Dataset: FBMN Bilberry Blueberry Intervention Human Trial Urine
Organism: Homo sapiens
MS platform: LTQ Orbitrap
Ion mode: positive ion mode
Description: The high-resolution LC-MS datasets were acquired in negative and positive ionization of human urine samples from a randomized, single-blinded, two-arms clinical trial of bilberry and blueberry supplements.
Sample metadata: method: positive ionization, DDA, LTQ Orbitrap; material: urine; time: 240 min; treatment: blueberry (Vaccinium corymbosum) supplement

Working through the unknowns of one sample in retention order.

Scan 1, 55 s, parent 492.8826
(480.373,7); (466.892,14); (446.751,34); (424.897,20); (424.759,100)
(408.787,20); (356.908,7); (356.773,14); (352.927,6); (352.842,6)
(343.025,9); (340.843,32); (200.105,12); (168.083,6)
Likely inorganic or metal-containing ion.

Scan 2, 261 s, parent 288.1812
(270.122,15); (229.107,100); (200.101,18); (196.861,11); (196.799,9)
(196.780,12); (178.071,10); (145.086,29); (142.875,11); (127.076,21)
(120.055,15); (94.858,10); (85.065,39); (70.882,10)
Tentatively the lipid CAR 7:1;O (C14H25NO5, [M+H]+). A better scan would help confirm this.
Peak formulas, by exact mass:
  m/z 229.107 C11H17O5+
  m/z 178.071 C6H12NO5+
  m/z 145.086 C7H13O3+
  m/z 127.076 C7H11O2+
  m/z 85.065 C5H9O+

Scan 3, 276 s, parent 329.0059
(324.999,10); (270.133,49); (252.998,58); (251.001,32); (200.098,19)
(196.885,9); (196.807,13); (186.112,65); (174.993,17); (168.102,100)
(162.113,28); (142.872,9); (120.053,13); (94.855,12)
No formula scored well. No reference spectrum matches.

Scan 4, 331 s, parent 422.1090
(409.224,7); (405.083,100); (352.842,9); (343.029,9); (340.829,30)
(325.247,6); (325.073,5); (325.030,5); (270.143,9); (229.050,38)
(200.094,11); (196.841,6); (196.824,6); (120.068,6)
Neutral losses: NH3 to 405.083. Tentative formulas, best first: C16H20F3N3O5P+, score 0.13; C17H20ClF3N3O4+, score 0.12. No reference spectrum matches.

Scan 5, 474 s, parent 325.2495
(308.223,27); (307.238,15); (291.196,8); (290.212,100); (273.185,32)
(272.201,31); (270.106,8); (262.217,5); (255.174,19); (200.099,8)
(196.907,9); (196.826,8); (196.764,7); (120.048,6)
Ion formula probably C18H33N2O3+. A better scan would help confirm this.
Peak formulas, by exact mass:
  m/z 307.238 C18H31N2O2+
  m/z 290.212 C18H28NO2+

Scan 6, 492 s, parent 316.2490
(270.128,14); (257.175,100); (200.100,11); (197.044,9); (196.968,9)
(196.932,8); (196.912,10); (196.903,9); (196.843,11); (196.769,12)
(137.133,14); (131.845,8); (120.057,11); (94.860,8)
Ion formula probably C17H34NO4+. A better scan would help confirm this.
Peak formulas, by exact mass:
  m/z 257.175 C14H25O4+
  m/z 137.133 C10H17+
  m/z 120.057 C8H8O+•
